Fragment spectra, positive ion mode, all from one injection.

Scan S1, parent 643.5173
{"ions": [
  {"mz": 79.054, "intensity": 52, "ann": "C6H7+"},
  {"mz": 81.070, "intensity": 66, "ann": "C6H9+"},
  {"mz": 83.086, "intensity": 50, "ann": "C6H11+"},
  {"mz": 91.054, "intensity": 41, "ann": "C7H7+"},
  {"mz": 93.070, "intensity": 35},
  {"mz": 94.066, "intensity": 36},
  {"mz": 95.086, "intensity": 91, "ann": "C7H11+"},
  {"mz": 97.101, "intensity": 67, "ann": "C7H13+"},
  {"mz": 105.070, "intensity": 31},
  {"mz": 109.101, "intensity": 53, "ann": "C8H13+"},
  {"mz": 119.086, "intensity": 58, "ann": "C9H11+"},
  {"mz": 126.032, "intensity": 37},
  {"mz": 133.102, "intensity": 47, "ann": "C10H13+"},
  {"mz": 245.227, "intensity": 31},
  {"mz": 256.264, "intensity": 45, "ann": "C16H34NO+"},
  {"mz": 262.253, "intensity": 667, "ann": "C18H32N+"},
  {"mz": 263.257, "intensity": 122},
  {"mz": 280.264, "intensity": 250, "ann": "C18H34NO+"},
  {"mz": 281.268, "intensity": 49},
  {"mz": 334.311, "intensity": 45, "ann": "C22H40NO+"},
  {"mz": 500.483, "intensity": 309, "ann": "C34H62NO+"},
  {"mz": 501.488, "intensity": 110},
  {"mz": 518.493, "intensity": 999, "ann": "C34H64NO2+"},
  {"mz": 519.497, "intensity": 320},
  {"mz": 520.500, "intensity": 50},
  {"mz": 625.506, "intensity": 168, "ann": "C36H70N2O4P+"},
  {"mz": 626.509, "intensity": 63},
  {"mz": 643.518, "intensity": 205, "ann": "precursor"}
]}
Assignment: C36H72N2O5P+; most likely C36H71N2O5P as [M+H]+. No structure assigned. Retention time: 18.0 min.
Ranked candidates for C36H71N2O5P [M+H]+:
  CCCCCCCCCC=CCCC=CC(O)C(COP(=O)(O)CCN)NC(=O)CCCCCCCCCCCCCCC (0.56)
  not listed (0.44)

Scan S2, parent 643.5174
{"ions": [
  {"mz": 79.054, "intensity": 55, "ann": "C6H7+"},
  {"mz": 81.070, "intensity": 76, "ann": "C6H9+"},
  {"mz": 83.085, "intensity": 56, "ann": "C6H11+"},
  {"mz": 91.054, "intensity": 48, "ann": "C7H7+"},
  {"mz": 93.070, "intensity": 45, "ann": "C7H9+"},
  {"mz": 94.065, "intensity": 49, "ann": "C6H8N+"},
  {"mz": 95.085, "intensity": 117, "ann": "C7H11+"},
  {"mz": 97.101, "intensity": 64, "ann": "C7H13+"},
  {"mz": 105.070, "intensity": 34},
  {"mz": 109.101, "intensity": 54, "ann": "C8H13+"},
  {"mz": 119.086, "intensity": 51, "ann": "C9H11+"},
  {"mz": 126.031, "intensity": 47, "ann": "C2H9NO3P+"},
  {"mz": 133.101, "intensity": 49, "ann": "C10H13+"},
  {"mz": 245.227, "intensity": 34},
  {"mz": 256.263, "intensity": 46, "ann": "C16H34NO+"},
  {"mz": 262.253, "intensity": 718, "ann": "C18H32N+"},
  {"mz": 263.256, "intensity": 141},
  {"mz": 280.263, "intensity": 275, "ann": "C18H34NO+"},
  {"mz": 281.267, "intensity": 47},
  {"mz": 334.310, "intensity": 52, "ann": "C22H40NO+"},
  {"mz": 500.482, "intensity": 339, "ann": "C34H62NO+"},
  {"mz": 501.486, "intensity": 112},
  {"mz": 518.492, "intensity": 999, "ann": "C34H64NO2+"},
  {"mz": 519.496, "intensity": 344},
  {"mz": 520.500, "intensity": 58},
  {"mz": 625.506, "intensity": 172, "ann": "C36H70N2O4P+"},
  {"mz": 626.510, "intensity": 66},
  {"mz": 643.516, "intensity": 199, "ann": "precursor"}
]}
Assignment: C36H72N2O5P+; most likely C36H71N2O5P as [M+H]+. No structure assigned. Retention time: 18.2 min.
Ranked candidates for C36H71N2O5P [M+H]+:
  CCCCCCCCCC=CCCC=CC(O)C(COP(=O)(O)CCN)NC(=O)CCCCCCCCCCCCCCC (0.56)
  not listed (0.44)

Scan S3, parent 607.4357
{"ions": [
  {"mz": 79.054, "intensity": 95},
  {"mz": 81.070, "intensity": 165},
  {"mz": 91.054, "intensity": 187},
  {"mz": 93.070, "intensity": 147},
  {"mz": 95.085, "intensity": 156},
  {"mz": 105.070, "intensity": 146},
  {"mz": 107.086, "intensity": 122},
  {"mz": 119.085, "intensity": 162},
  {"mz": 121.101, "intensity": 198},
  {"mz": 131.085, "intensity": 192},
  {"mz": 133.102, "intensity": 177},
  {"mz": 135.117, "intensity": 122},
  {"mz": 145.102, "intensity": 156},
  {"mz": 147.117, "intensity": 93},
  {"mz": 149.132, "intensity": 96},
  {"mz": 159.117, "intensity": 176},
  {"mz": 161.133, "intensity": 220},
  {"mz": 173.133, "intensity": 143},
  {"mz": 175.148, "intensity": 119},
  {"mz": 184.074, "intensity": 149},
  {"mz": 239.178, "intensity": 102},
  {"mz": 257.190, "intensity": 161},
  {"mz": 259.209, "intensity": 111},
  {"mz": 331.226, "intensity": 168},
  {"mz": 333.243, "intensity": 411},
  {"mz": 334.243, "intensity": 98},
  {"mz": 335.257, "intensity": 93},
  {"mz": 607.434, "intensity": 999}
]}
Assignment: Formula candidates: C39H59O5+ 0.63. The first would be C39H58O5 as [M+H]+. Under C39H59O5+: main product ions: 335.257 C21H35O3+, 333.243 C21H33O3+, 331.226 C21H31O3+, 257.190 C18H25O+, 175.148 C13H19+, 173.133 C13H17+, 161.133 C12H17+, 159.117 C12H15+, 149.132 C11H17+, 147.117 C11H15+, 145.102 C11H13+, 135.117 C10H15+, 133.102 C10H13+, 131.085 C10H11+, 121.101 C9H13+, 119.085 C9H11+, 107.086 C8H11+, 105.070 C8H9+, 95.085 C7H11+, 93.070 C7H9+, 91.054 C7H7+, 81.070 C6H9+, 79.054 C6H7+. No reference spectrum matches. Retention time: 18.2 min.

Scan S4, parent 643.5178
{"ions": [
  {"mz": 79.054, "intensity": 60, "ann": "C6H7+"},
  {"mz": 81.070, "intensity": 75, "ann": "C6H9+"},
  {"mz": 83.085, "intensity": 61, "ann": "C6H11+"},
  {"mz": 91.054, "intensity": 39},
  {"mz": 93.070, "intensity": 37},
  {"mz": 94.065, "intensity": 39},
  {"mz": 95.085, "intensity": 105, "ann": "C7H11+"},
  {"mz": 96.081, "intensity": 40, "ann": "C6H10N+"},
  {"mz": 97.101, "intensity": 63, "ann": "C7H13+"},
  {"mz": 109.101, "intensity": 53, "ann": "C8H13+"},
  {"mz": 119.085, "intensity": 59, "ann": "C9H11+"},
  {"mz": 126.031, "intensity": 45, "ann": "C2H9NO3P+"},
  {"mz": 133.101, "intensity": 51, "ann": "C10H13+"},
  {"mz": 245.227, "intensity": 38},
  {"mz": 256.263, "intensity": 56, "ann": "C16H34NO+"},
  {"mz": 262.252, "intensity": 700, "ann": "C18H32N+"},
  {"mz": 263.256, "intensity": 127},
  {"mz": 280.263, "intensity": 258, "ann": "C18H34NO+"},
  {"mz": 281.266, "intensity": 38},
  {"mz": 334.311, "intensity": 48, "ann": "C22H40NO+"},
  {"mz": 500.482, "intensity": 329, "ann": "C34H62NO+"},
  {"mz": 501.486, "intensity": 103},
  {"mz": 518.492, "intensity": 999, "ann": "C34H64NO2+"},
  {"mz": 519.496, "intensity": 330},
  {"mz": 520.499, "intensity": 54},
  {"mz": 625.505, "intensity": 161, "ann": "C36H70N2O4P+"},
  {"mz": 626.508, "intensity": 64},
  {"mz": 643.515, "intensity": 197, "ann": "precursor"}
]}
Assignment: C36H72N2O5P+; most likely C36H71N2O5P as [M+H]+. No structure assigned. Retention time: 18.2 min.
Ranked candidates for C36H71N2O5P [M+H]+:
  CCCCCCCCCC=CCCC=CC(O)C(COP(=O)(O)CCN)NC(=O)CCCCCCCCCCCCCCC (0.56)
  not listed (0.44)

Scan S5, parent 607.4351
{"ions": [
  {"mz": 79.054, "intensity": 108, "ann": "C6H7+"},
  {"mz": 81.070, "intensity": 109, "ann": "C6H9+"},
  {"mz": 91.054, "intensity": 175, "ann": "C7H7+"},
  {"mz": 93.070, "intensity": 140, "ann": "C7H9+"},
  {"mz": 95.085, "intensity": 168, "ann": "C7H11+"},
  {"mz": 105.069, "intensity": 155, "ann": "C8H9+"},
  {"mz": 107.085, "intensity": 114, "ann": "C8H11+"},
  {"mz": 109.101, "intensity": 96, "ann": "C8H13+"},
  {"mz": 117.069, "intensity": 100, "ann": "C9H9+"},
  {"mz": 119.086, "intensity": 142, "ann": "C9H11+"},
  {"mz": 121.101, "intensity": 140, "ann": "C9H13+"},
  {"mz": 131.086, "intensity": 118, "ann": "C10H11+"},
  {"mz": 133.101, "intensity": 137, "ann": "C10H13+"},
  {"mz": 135.117, "intensity": 118, "ann": "C10H15+"},
  {"mz": 145.101, "intensity": 116, "ann": "C11H13+"},
  {"mz": 147.116, "intensity": 108, "ann": "C11H15+"},
  {"mz": 159.117, "intensity": 117, "ann": "C12H15+"},
  {"mz": 161.132, "intensity": 170, "ann": "C12H17+"},
  {"mz": 171.116, "intensity": 87, "ann": "C13H15+"},
  {"mz": 173.132, "intensity": 95, "ann": "C13H17+"},
  {"mz": 175.148, "intensity": 104, "ann": "C13H19+"},
  {"mz": 239.179, "intensity": 88, "ann": "C18H23+"},
  {"mz": 241.195, "intensity": 95, "ann": "C18H25+"},
  {"mz": 257.191, "intensity": 116, "ann": "C18H25O+"},
  {"mz": 331.226, "intensity": 127, "ann": "C21H31O3+"},
  {"mz": 333.242, "intensity": 426, "ann": "C21H33O3+"},
  {"mz": 334.245, "intensity": 87},
  {"mz": 607.433, "intensity": 999, "ann": "precursor"}
]}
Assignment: Ion formula probably C39H59O5+. Retention time: 18.2 min.

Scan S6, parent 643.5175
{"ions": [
  {"mz": 79.054, "intensity": 78, "ann": "C6H7+"},
  {"mz": 81.070, "intensity": 100, "ann": "C6H9+"},
  {"mz": 83.085, "intensity": 81, "ann": "C6H11+"},
  {"mz": 91.054, "intensity": 56, "ann": "C7H7+"},
  {"mz": 93.070, "intensity": 55, "ann": "C7H9+"},
  {"mz": 94.066, "intensity": 50, "ann": "C6H8N+"},
  {"mz": 95.085, "intensity": 109, "ann": "C7H11+"},
  {"mz": 96.081, "intensity": 43, "ann": "C6H10N+"},
  {"mz": 97.101, "intensity": 79, "ann": "C7H13+"},
  {"mz": 105.070, "intensity": 42, "ann": "C8H9+"},
  {"mz": 109.101, "intensity": 62, "ann": "C8H13+"},
  {"mz": 119.085, "intensity": 66, "ann": "C9H11+"},
  {"mz": 126.032, "intensity": 45, "ann": "C2H9NO3P+"},
  {"mz": 133.101, "intensity": 54, "ann": "C10H13+"},
  {"mz": 256.264, "intensity": 55, "ann": "C16H34NO+"},
  {"mz": 262.253, "intensity": 782, "ann": "C18H32N+"},
  {"mz": 263.256, "intensity": 135},
  {"mz": 280.264, "intensity": 283, "ann": "C18H34NO+"},
  {"mz": 281.266, "intensity": 55},
  {"mz": 334.311, "intensity": 48, "ann": "C22H40NO+"},
  {"mz": 500.483, "intensity": 328, "ann": "C34H62NO+"},
  {"mz": 501.487, "intensity": 104},
  {"mz": 518.492, "intensity": 999, "ann": "C34H64NO2+"},
  {"mz": 519.496, "intensity": 311},
  {"mz": 520.500, "intensity": 51},
  {"mz": 625.505, "intensity": 199, "ann": "C36H70N2O4P+"},
  {"mz": 626.509, "intensity": 62},
  {"mz": 643.516, "intensity": 223, "ann": "precursor"}
]}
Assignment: C36H72N2O5P+; most likely C36H71N2O5P as [M+H]+. No structure assigned. Retention time: 18.2 min.
Ranked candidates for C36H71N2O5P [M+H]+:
  CCCCCCCCCC=CCCC=CC(O)C(COP(=O)(O)CCN)NC(=O)CCCCCCCCCCCCCCC (0.56)
  not listed (0.44)

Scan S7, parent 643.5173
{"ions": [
  {"mz": 67.054, "intensity": 40},
  {"mz": 79.054, "intensity": 56, "ann": "C6H7+"},
  {"mz": 81.070, "intensity": 72, "ann": "C6H9+"},
  {"mz": 83.085, "intensity": 77, "ann": "C6H11+"},
  {"mz": 91.054, "intensity": 51, "ann": "C7H7+"},
  {"mz": 94.065, "intensity": 52, "ann": "C6H8N+"},
  {"mz": 95.086, "intensity": 105, "ann": "C7H11+"},
  {"mz": 96.081, "intensity": 45, "ann": "C6H10N+"},
  {"mz": 97.101, "intensity": 75, "ann": "C7H13+"},
  {"mz": 105.070, "intensity": 43, "ann": "C8H9+"},
  {"mz": 109.101, "intensity": 70, "ann": "C8H13+"},
  {"mz": 119.086, "intensity": 76, "ann": "C9H11+"},
  {"mz": 126.031, "intensity": 52, "ann": "C2H9NO3P+"},
  {"mz": 133.101, "intensity": 56, "ann": "C10H13+"},
  {"mz": 256.263, "intensity": 48, "ann": "C16H34NO+"},
  {"mz": 262.253, "intensity": 719, "ann": "C18H32N+"},
  {"mz": 263.256, "intensity": 131},
  {"mz": 280.264, "intensity": 277, "ann": "C18H34NO+"},
  {"mz": 281.268, "intensity": 47},
  {"mz": 334.310, "intensity": 41, "ann": "C22H40NO+"},
  {"mz": 500.483, "intensity": 316, "ann": "C34H62NO+"},
  {"mz": 501.485, "intensity": 94},
  {"mz": 518.492, "intensity": 999, "ann": "C34H64NO2+"},
  {"mz": 519.495, "intensity": 336},
  {"mz": 520.500, "intensity": 50},
  {"mz": 625.506, "intensity": 188, "ann": "C36H70N2O4P+"},
  {"mz": 626.508, "intensity": 67},
  {"mz": 643.516, "intensity": 203, "ann": "precursor"}
]}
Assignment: C36H72N2O5P+; most likely C36H71N2O5P as [M+H]+. No structure assigned. Retention time: 18.5 min.
Ranked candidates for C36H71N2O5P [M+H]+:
  CCCCCCCCCC=CCCC=CC(O)C(COP(=O)(O)CCN)NC(=O)CCCCCCCCCCCCCCC (0.56)
  not listed (0.44)

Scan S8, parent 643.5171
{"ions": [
  {"mz": 79.054, "intensity": 56, "ann": "C6H7+"},
  {"mz": 81.070, "intensity": 75, "ann": "C6H9+"},
  {"mz": 83.086, "intensity": 60, "ann": "C6H11+"},
  {"mz": 91.054, "intensity": 49, "ann": "C7H7+"},
  {"mz": 93.070, "intensity": 46, "ann": "C7H9+"},
  {"mz": 94.066, "intensity": 39},
  {"mz": 95.085, "intensity": 101, "ann": "C7H11+"},
  {"mz": 96.081, "intensity": 41, "ann": "C6H10N+"},
  {"mz": 97.101, "intensity": 79, "ann": "C7H13+"},
  {"mz": 109.101, "intensity": 60, "ann": "C8H13+"},
  {"mz": 119.085, "intensity": 62, "ann": "C9H11+"},
  {"mz": 126.032, "intensity": 48, "ann": "C2H9NO3P+"},
  {"mz": 133.101, "intensity": 53, "ann": "C10H13+"},
  {"mz": 245.226, "intensity": 37},
  {"mz": 256.264, "intensity": 49, "ann": "C16H34NO+"},
  {"mz": 262.253, "intensity": 712, "ann": "C18H32N+"},
  {"mz": 263.256, "intensity": 140},
  {"mz": 280.264, "intensity": 277, "ann": "C18H34NO+"},
  {"mz": 281.267, "intensity": 53},
  {"mz": 334.310, "intensity": 46, "ann": "C22H40NO+"},
  {"mz": 500.482, "intensity": 325, "ann": "C34H62NO+"},
  {"mz": 501.486, "intensity": 114},
  {"mz": 518.492, "intensity": 999, "ann": "C34H64NO2+"},
  {"mz": 519.495, "intensity": 324},
  {"mz": 520.499, "intensity": 55},
  {"mz": 625.505, "intensity": 175, "ann": "C36H70N2O4P+"},
  {"mz": 626.508, "intensity": 68},
  {"mz": 643.516, "intensity": 197, "ann": "precursor"}
]}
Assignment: C36H72N2O5P+; most likely C36H71N2O5P as [M+H]+. No structure assigned. Retention time: 18.5 min.
Ranked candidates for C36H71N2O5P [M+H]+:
  CCCCCCCCCC=CCCC=CC(O)C(COP(=O)(O)CCN)NC(=O)CCCCCCCCCCCCCCC (0.56)
  not listed (0.44)

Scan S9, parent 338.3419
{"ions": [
  {"mz": 69.070, "intensity": 37, "ann": "C5H9+"},
  {"mz": 81.070, "intensity": 65, "ann": "C6H9+"},
  {"mz": 83.085, "intensity": 145, "ann": "C6H11+"},
  {"mz": 93.070, "intensity": 51, "ann": "C7H9+"},
  {"mz": 95.085, "intensity": 92, "ann": "C7H11+"},
  {"mz": 97.065, "intensity": 58, "ann": "C6H9O+"},
  {"mz": 97.101, "intensity": 121, "ann": "C7H13+"},
  {"mz": 100.075, "intensity": 48, "ann": "C5H10NO+"},
  {"mz": 107.086, "intensity": 47, "ann": "C8H11+"},
  {"mz": 109.101, "intensity": 41, "ann": "C8H13+"},
  {"mz": 111.081, "intensity": 57, "ann": "C7H11O+"},
  {"mz": 111.116, "intensity": 45, "ann": "C8H15+"},
  {"mz": 114.092, "intensity": 56, "ann": "C6H12NO+"},
  {"mz": 121.101, "intensity": 43, "ann": "C9H13+"},
  {"mz": 135.117, "intensity": 43, "ann": "C10H15+"},
  {"mz": 184.170, "intensity": 37, "ann": "C11H22NO+"},
  {"mz": 303.304, "intensity": 71, "ann": "C22H39+"},
  {"mz": 321.316, "intensity": 202, "ann": "C22H41O+"},
  {"mz": 338.342, "intensity": 999, "ann": "precursor"}
]}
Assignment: C22H44NO+; most likely C22H43NO as [M+H]+. No structure assigned. Class: Fatty Acyls. Retention time: 18.7 min.

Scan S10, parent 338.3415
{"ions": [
  {"mz": 69.070, "intensity": 76, "ann": "C5H9+"},
  {"mz": 71.085, "intensity": 28, "ann": "C5H11+"},
  {"mz": 79.054, "intensity": 32, "ann": "C6H7+"},
  {"mz": 81.070, "intensity": 79, "ann": "C6H9+"},
  {"mz": 83.085, "intensity": 170, "ann": "C6H11+"},
  {"mz": 85.101, "intensity": 29, "ann": "C6H13+"},
  {"mz": 86.060, "intensity": 43, "ann": "C4H8NO+"},
  {"mz": 93.070, "intensity": 59, "ann": "C7H9+"},
  {"mz": 95.086, "intensity": 113, "ann": "C7H11+"},
  {"mz": 97.065, "intensity": 54, "ann": "C6H9O+"},
  {"mz": 97.101, "intensity": 145, "ann": "C7H13+"},
  {"mz": 100.076, "intensity": 71, "ann": "C5H10NO+"},
  {"mz": 107.086, "intensity": 59, "ann": "C8H11+"},
  {"mz": 109.101, "intensity": 64, "ann": "C8H13+"},
  {"mz": 111.080, "intensity": 46, "ann": "C7H11O+"},
  {"mz": 111.117, "intensity": 50, "ann": "C8H15+"},
  {"mz": 114.092, "intensity": 75, "ann": "C6H12NO+"},
  {"mz": 121.102, "intensity": 67, "ann": "C9H13+"},
  {"mz": 123.116, "intensity": 27, "ann": "C9H15+"},
  {"mz": 125.096, "intensity": 38, "ann": "C8H13O+"},
  {"mz": 128.108, "intensity": 36, "ann": "C7H14NO+"},
  {"mz": 135.117, "intensity": 57, "ann": "C10H15+"},
  {"mz": 149.133, "intensity": 37, "ann": "C11H17+"},
  {"mz": 184.170, "intensity": 24, "ann": "C11H22NO+"},
  {"mz": 303.304, "intensity": 81, "ann": "C22H39+"},
  {"mz": 321.316, "intensity": 176, "ann": "C22H41O+"},
  {"mz": 322.319, "intensity": 45},
  {"mz": 338.342, "intensity": 999, "ann": "precursor"}
]}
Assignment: C22H44NO+; most likely C22H43NO as [M+H]+. No structure assigned. Class: Fatty Acyls. Retention time: 18.7 min.

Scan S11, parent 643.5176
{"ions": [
  {"mz": 69.070, "intensity": 51, "ann": "C5H9+"},
  {"mz": 79.054, "intensity": 92, "ann": "C6H7+"},
  {"mz": 81.070, "intensity": 124, "ann": "C6H9+"},
  {"mz": 83.085, "intensity": 107, "ann": "C6H11+"},
  {"mz": 91.054, "intensity": 70, "ann": "C7H7+"},
  {"mz": 93.070, "intensity": 53, "ann": "C7H9+"},
  {"mz": 94.065, "intensity": 72, "ann": "C6H8N+"},
  {"mz": 95.086, "intensity": 156, "ann": "C7H11+"},
  {"mz": 96.081, "intensity": 64, "ann": "C6H10N+"},
  {"mz": 97.101, "intensity": 96, "ann": "C7H13+"},
  {"mz": 109.101, "intensity": 89, "ann": "C8H13+"},
  {"mz": 119.086, "intensity": 85, "ann": "C9H11+"},
  {"mz": 126.031, "intensity": 59, "ann": "C2H9NO3P+"},
  {"mz": 133.102, "intensity": 70, "ann": "C10H13+"},
  {"mz": 256.264, "intensity": 56, "ann": "C16H34NO+"},
  {"mz": 262.253, "intensity": 999, "ann": "C18H32N+"},
  {"mz": 263.257, "intensity": 194},
  {"mz": 280.264, "intensity": 391, "ann": "C18H34NO+"},
  {"mz": 281.268, "intensity": 62},
  {"mz": 334.310, "intensity": 69, "ann": "C22H40NO+"},
  {"mz": 500.484, "intensity": 396, "ann": "C34H62NO+"},
  {"mz": 501.487, "intensity": 140},
  {"mz": 518.493, "intensity": 968, "ann": "C34H64NO2+"},
  {"mz": 519.496, "intensity": 322},
  {"mz": 520.500, "intensity": 53},
  {"mz": 625.505, "intensity": 177, "ann": "C36H70N2O4P+"},
  {"mz": 626.510, "intensity": 64},
  {"mz": 643.516, "intensity": 196, "ann": "precursor"}
]}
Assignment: C36H72N2O5P+; most likely C36H71N2O5P as [M+H]+. No structure assigned. Retention time: 18.7 min.
Ranked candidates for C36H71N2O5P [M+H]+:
  CCCCCCCCCC=CCCC=CC(O)C(COP(=O)(O)CCN)NC(=O)CCCCCCCCCCCCCCC (0.56)
  not listed (0.44)

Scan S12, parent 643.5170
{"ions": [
  {"mz": 79.054, "intensity": 67, "ann": "C6H7+"},
  {"mz": 81.070, "intensity": 86, "ann": "C6H9+"},
  {"mz": 83.086, "intensity": 75, "ann": "C6H11+"},
  {"mz": 91.054, "intensity": 46, "ann": "C7H7+"},
  {"mz": 93.070, "intensity": 49, "ann": "C7H9+"},
  {"mz": 94.065, "intensity": 42, "ann": "C6H8N+"},
  {"mz": 95.086, "intensity": 117, "ann": "C7H11+"},
  {"mz": 96.081, "intensity": 44, "ann": "C6H10N+"},
  {"mz": 97.102, "intensity": 67, "ann": "C7H13+"},
  {"mz": 105.070, "intensity": 40},
  {"mz": 109.101, "intensity": 69, "ann": "C8H13+"},
  {"mz": 119.086, "intensity": 68, "ann": "C9H11+"},
  {"mz": 126.032, "intensity": 52, "ann": "C2H9NO3P+"},
  {"mz": 133.101, "intensity": 47, "ann": "C10H13+"},
  {"mz": 256.263, "intensity": 51, "ann": "C16H34NO+"},
  {"mz": 262.253, "intensity": 753, "ann": "C18H32N+"},
  {"mz": 263.257, "intensity": 130},
  {"mz": 280.264, "intensity": 287, "ann": "C18H34NO+"},
  {"mz": 281.268, "intensity": 46},
  {"mz": 334.311, "intensity": 58, "ann": "C22H40NO+"},
  {"mz": 500.484, "intensity": 324, "ann": "C34H62NO+"},
  {"mz": 501.488, "intensity": 105},
  {"mz": 518.494, "intensity": 999, "ann": "C34H64NO2+"},
  {"mz": 519.497, "intensity": 344},
  {"mz": 520.502, "intensity": 46},
  {"mz": 625.507, "intensity": 194, "ann": "C36H70N2O4P+"},
  {"mz": 626.511, "intensity": 64},
  {"mz": 643.517, "intensity": 206, "ann": "precursor"}
]}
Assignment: C36H72N2O5P+; most likely C36H71N2O5P as [M+H]+. No structure assigned. Retention time: 18.7 min.
Ranked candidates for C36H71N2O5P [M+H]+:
  CCCCCCCCCC=CCCC=CC(O)C(COP(=O)(O)CCN)NC(=O)CCCCCCCCCCCCCCC (0.56)
  not listed (0.44)

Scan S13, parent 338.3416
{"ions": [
  {"mz": 69.070, "intensity": 67, "ann": "C5H9+"},
  {"mz": 71.085, "intensity": 24, "ann": "C5H11+"},
  {"mz": 79.054, "intensity": 30, "ann": "C6H7+"},
  {"mz": 81.070, "intensity": 58, "ann": "C6H9+"},
  {"mz": 83.085, "intensity": 140, "ann": "C6H11+"},
  {"mz": 85.101, "intensity": 28, "ann": "C6H13+"},
  {"mz": 86.060, "intensity": 32, "ann": "C4H8NO+"},
  {"mz": 93.070, "intensity": 53, "ann": "C7H9+"},
  {"mz": 95.085, "intensity": 80, "ann": "C7H11+"},
  {"mz": 97.065, "intensity": 50, "ann": "C6H9O+"},
  {"mz": 97.101, "intensity": 116, "ann": "C7H13+"},
  {"mz": 100.076, "intensity": 63, "ann": "C5H10NO+"},
  {"mz": 107.085, "intensity": 44, "ann": "C8H11+"},
  {"mz": 109.101, "intensity": 47, "ann": "C8H13+"},
  {"mz": 111.080, "intensity": 45, "ann": "C7H11O+"},
  {"mz": 111.117, "intensity": 44, "ann": "C8H15+"},
  {"mz": 114.091, "intensity": 51, "ann": "C6H12NO+"},
  {"mz": 121.101, "intensity": 49, "ann": "C9H13+"},
  {"mz": 123.117, "intensity": 21, "ann": "C9H15+"},
  {"mz": 125.096, "intensity": 30, "ann": "C8H13O+"},
  {"mz": 128.107, "intensity": 33, "ann": "C7H14NO+"},
  {"mz": 135.117, "intensity": 47, "ann": "C10H15+"},
  {"mz": 142.122, "intensity": 21, "ann": "C8H16NO+"},
  {"mz": 149.132, "intensity": 27, "ann": "C11H17+"},
  {"mz": 303.304, "intensity": 78, "ann": "C22H39+"},
  {"mz": 321.315, "intensity": 181, "ann": "C22H41O+"},
  {"mz": 322.318, "intensity": 44},
  {"mz": 338.341, "intensity": 999, "ann": "precursor"}
]}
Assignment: C22H44NO+; most likely C22H43NO as [M+H]+. No structure assigned. Class: Fatty Acyls. Retention time: 18.8 min.

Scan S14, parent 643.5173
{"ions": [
  {"mz": 79.054, "intensity": 56, "ann": "C6H7+"},
  {"mz": 81.070, "intensity": 76, "ann": "C6H9+"},
  {"mz": 83.085, "intensity": 60, "ann": "C6H11+"},
  {"mz": 91.054, "intensity": 48, "ann": "C7H7+"},
  {"mz": 93.070, "intensity": 45, "ann": "C7H9+"},
  {"mz": 94.065, "intensity": 51, "ann": "C6H8N+"},
  {"mz": 95.085, "intensity": 110, "ann": "C7H11+"},
  {"mz": 96.081, "intensity": 33},
  {"mz": 97.101, "intensity": 57, "ann": "C7H13+"},
  {"mz": 109.101, "intensity": 53, "ann": "C8H13+"},
  {"mz": 119.085, "intensity": 70, "ann": "C9H11+"},
  {"mz": 126.031, "intensity": 41, "ann": "C2H9NO3P+"},
  {"mz": 133.101, "intensity": 53, "ann": "C10H13+"},
  {"mz": 245.226, "intensity": 38},
  {"mz": 256.263, "intensity": 53, "ann": "C16H34NO+"},
  {"mz": 262.252, "intensity": 730, "ann": "C18H32N+"},
  {"mz": 263.256, "intensity": 125},
  {"mz": 280.263, "intensity": 266, "ann": "C18H34NO+"},
  {"mz": 281.267, "intensity": 54},
  {"mz": 334.310, "intensity": 34},
  {"mz": 500.482, "intensity": 345, "ann": "C34H62NO+"},
  {"mz": 501.486, "intensity": 117},
  {"mz": 518.492, "intensity": 999, "ann": "C34H64NO2+"},
  {"mz": 519.495, "intensity": 350},
  {"mz": 520.500, "intensity": 52},
  {"mz": 625.505, "intensity": 183, "ann": "C36H70N2O4P+"},
  {"mz": 626.508, "intensity": 63},
  {"mz": 643.515, "intensity": 199, "ann": "precursor"}
]}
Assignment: C36H72N2O5P+; most likely C36H71N2O5P as [M+H]+. No structure assigned. Retention time: 18.8 min.
Ranked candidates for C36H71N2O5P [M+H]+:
  CCCCCCCCCC=CCCC=CC(O)C(COP(=O)(O)CCN)NC(=O)CCCCCCCCCCCCCCC (0.56)
  not listed (0.44)

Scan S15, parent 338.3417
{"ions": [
  {"mz": 69.070, "intensity": 70, "ann": "C5H9+"},
  {"mz": 71.085, "intensity": 24, "ann": "C5H11+"},
  {"mz": 79.054, "intensity": 30, "ann": "C6H7+"},
  {"mz": 81.070, "intensity": 64, "ann": "C6H9+"},
  {"mz": 83.085, "intensity": 137, "ann": "C6H11+"},
  {"mz": 85.101, "intensity": 26, "ann": "C6H13+"},
  {"mz": 86.060, "intensity": 32, "ann": "C4H8NO+"},
  {"mz": 93.070, "intensity": 52, "ann": "C7H9+"},
  {"mz": 95.085, "intensity": 77, "ann": "C7H11+"},
  {"mz": 97.065, "intensity": 50, "ann": "C6H9O+"},
  {"mz": 97.101, "intensity": 118, "ann": "C7H13+"},
  {"mz": 100.076, "intensity": 62, "ann": "C5H10NO+"},
  {"mz": 107.085, "intensity": 45, "ann": "C8H11+"},
  {"mz": 109.101, "intensity": 50, "ann": "C8H13+"},
  {"mz": 111.080, "intensity": 45, "ann": "C7H11O+"},
  {"mz": 111.117, "intensity": 42, "ann": "C8H15+"},
  {"mz": 114.091, "intensity": 53, "ann": "C6H12NO+"},
  {"mz": 121.101, "intensity": 51, "ann": "C9H13+"},
  {"mz": 123.117, "intensity": 21, "ann": "C9H15+"},
  {"mz": 125.096, "intensity": 27, "ann": "C8H13O+"},
  {"mz": 128.107, "intensity": 31, "ann": "C7H14NO+"},
  {"mz": 135.117, "intensity": 49, "ann": "C10H15+"},
  {"mz": 142.123, "intensity": 21, "ann": "C8H16NO+"},
  {"mz": 149.133, "intensity": 29, "ann": "C11H17+"},
  {"mz": 303.304, "intensity": 71, "ann": "C22H39+"},
  {"mz": 321.315, "intensity": 184, "ann": "C22H41O+"},
  {"mz": 322.318, "intensity": 41},
  {"mz": 338.341, "intensity": 999, "ann": "precursor"}
]}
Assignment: C22H44NO+; most likely C22H43NO as [M+H]+. No structure assigned. Class: Fatty Acyls. Retention time: 18.8 min.

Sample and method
Source: Orbicella faveolata
Acquired on: impact II
Study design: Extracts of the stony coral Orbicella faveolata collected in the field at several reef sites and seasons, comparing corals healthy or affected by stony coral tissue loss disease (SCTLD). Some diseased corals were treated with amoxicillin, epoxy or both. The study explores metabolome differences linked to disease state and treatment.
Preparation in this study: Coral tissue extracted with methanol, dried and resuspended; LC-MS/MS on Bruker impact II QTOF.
Sample metadata: material: coral tissue extract; time: Winter
Data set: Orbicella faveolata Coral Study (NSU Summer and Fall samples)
